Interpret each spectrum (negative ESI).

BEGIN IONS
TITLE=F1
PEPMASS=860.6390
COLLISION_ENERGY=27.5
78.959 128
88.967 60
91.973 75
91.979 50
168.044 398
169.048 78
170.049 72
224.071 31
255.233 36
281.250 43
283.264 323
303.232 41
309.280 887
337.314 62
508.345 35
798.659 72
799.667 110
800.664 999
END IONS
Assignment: Ion formula probably C47H91NO10P-. (p = 0.79) The spectrum may be mixed. Observed at 899 s.

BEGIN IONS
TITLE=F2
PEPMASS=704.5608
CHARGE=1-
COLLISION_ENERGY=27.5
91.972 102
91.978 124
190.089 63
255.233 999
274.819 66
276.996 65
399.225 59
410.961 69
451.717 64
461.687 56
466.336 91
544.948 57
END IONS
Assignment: Likely the lipid PE O-34:0 (C39H80NO7P, [M-H]-). This scan alone may not settle the call. (p = 0.75). Observed at 889 s.

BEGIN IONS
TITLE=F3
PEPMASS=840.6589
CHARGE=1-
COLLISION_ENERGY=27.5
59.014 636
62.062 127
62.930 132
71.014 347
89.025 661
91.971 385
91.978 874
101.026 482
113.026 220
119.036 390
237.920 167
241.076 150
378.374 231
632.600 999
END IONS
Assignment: Ion formula probably C48H90NO10-. (p = 0.65). Observed at 896 s.

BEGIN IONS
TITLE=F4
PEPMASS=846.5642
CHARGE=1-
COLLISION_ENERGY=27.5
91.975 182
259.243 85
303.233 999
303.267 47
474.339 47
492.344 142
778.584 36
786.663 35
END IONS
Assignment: Likely the lipid PE O-40:5 (C45H82NO7P, [M-H+HCOONa]-). This ion alone may not settle the call. (p = 0.82). Observed at 888 s.

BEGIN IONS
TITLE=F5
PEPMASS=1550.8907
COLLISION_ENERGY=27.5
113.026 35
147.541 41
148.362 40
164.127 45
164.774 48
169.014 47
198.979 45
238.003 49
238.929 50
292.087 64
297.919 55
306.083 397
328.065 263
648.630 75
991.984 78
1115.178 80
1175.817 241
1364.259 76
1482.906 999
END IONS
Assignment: [M-H+HCOONa]- of C73H133N3O27; a weak lead is CCCCCCCCCCCCCC=CC(O)C(COC1OC(CO)C(OC2OC(CO)C(OC3OC(CO)C(O)C(O)C3NC(C)=O)C(OC3(C(=O)O)CC(O)C(NC(=O)CO)C(C(O)C(O)CO)O3)C2O)C(O)C1O)NC(=O)CCCCCCCCCCCCCCCCCCCCCCC or something close to it. This ion alone may not settle the call. (p = 0.51). Observed at 895 s.

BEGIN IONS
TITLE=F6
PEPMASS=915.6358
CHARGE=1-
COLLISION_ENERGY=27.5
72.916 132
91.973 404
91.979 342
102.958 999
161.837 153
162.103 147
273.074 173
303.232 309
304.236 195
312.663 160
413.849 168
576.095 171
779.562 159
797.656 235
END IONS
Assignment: Ion formula probably C48H94ClN2NaO8P-. This ion alone may not settle the call. (p = 0.65). Observed at 892 s.

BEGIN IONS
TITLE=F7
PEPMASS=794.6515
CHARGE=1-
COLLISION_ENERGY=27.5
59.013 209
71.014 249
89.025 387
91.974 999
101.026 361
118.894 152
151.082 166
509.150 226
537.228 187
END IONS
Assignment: Ion formula probably C47H88NO8-. Observed at 900 s.

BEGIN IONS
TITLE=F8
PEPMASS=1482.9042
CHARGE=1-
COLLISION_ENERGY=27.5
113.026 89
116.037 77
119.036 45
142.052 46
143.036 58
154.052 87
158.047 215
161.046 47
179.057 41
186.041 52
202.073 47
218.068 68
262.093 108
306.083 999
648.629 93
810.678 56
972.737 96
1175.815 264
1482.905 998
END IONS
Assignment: Ion formula probably C73H132N3O27-. (p = 0.86). Observed at 895 s.

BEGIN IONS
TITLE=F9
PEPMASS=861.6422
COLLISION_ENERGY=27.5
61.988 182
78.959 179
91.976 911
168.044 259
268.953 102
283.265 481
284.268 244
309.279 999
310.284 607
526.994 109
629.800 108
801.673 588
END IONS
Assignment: Ion formula probably C47H91NO10P-. Likely class: Glycerophospholipids. What was isolated is the M+1 isotope of that ion. (p = 0.88). Observed at 899 s.

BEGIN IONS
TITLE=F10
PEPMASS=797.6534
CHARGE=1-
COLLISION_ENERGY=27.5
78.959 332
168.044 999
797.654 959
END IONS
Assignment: Ion C46H90N2O6P-, likely [M-H]- of C46H91N2O6P; structure open. (p = 0.88). Observed at 888 s.

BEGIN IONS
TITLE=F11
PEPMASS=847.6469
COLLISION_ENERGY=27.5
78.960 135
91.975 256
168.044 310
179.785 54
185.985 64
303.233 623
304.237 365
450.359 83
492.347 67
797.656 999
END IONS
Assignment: Likely the lipid SM 42:2;O2 (C47H93N2O6P, [M+Cl]-). (p = 0.75) The spectrum may be mixed. Observed at 889 s.

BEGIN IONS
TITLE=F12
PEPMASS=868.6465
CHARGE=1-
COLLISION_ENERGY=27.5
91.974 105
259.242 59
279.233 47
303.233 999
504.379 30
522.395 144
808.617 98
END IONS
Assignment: Likely the lipid PC O-40:4 (C48H90NO7P, [M+HCOO]-). (p = 0.72). Observed at 885 s.

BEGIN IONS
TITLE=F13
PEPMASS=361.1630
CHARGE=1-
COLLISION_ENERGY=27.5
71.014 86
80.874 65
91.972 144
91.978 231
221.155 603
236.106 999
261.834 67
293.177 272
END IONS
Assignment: Ion C18H26NaO6-, likely [M-H+HCOONa]- of C17H26O4; structure open. This ion alone may not settle the call. (p = 0.87). Observed at 892 s.

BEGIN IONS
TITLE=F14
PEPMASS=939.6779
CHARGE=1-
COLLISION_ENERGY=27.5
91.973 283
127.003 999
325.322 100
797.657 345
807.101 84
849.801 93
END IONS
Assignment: Ion formula probably C50H97N2NaO10P-. This ion alone may not settle the call. (p = 0.73). Observed at 892 s.

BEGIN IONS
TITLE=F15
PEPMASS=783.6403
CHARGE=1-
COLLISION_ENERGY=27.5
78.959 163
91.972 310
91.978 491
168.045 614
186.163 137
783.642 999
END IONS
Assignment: Ion formula probably C45H88N2O6P-. This ion alone may not settle the call. (p = 0.65). Observed at 882 s.

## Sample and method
Source: Mus musculus
Instrument: Thermo Q Exactive Orbitrap
Medium: high-fat diet
Treatment: dimethyl fumarate
Material: blood plasma
This injection: diet: HFD; chromatography: Reversed phase; Thermo Acclaim C30 (150 x 2.1mm,3um)
Title: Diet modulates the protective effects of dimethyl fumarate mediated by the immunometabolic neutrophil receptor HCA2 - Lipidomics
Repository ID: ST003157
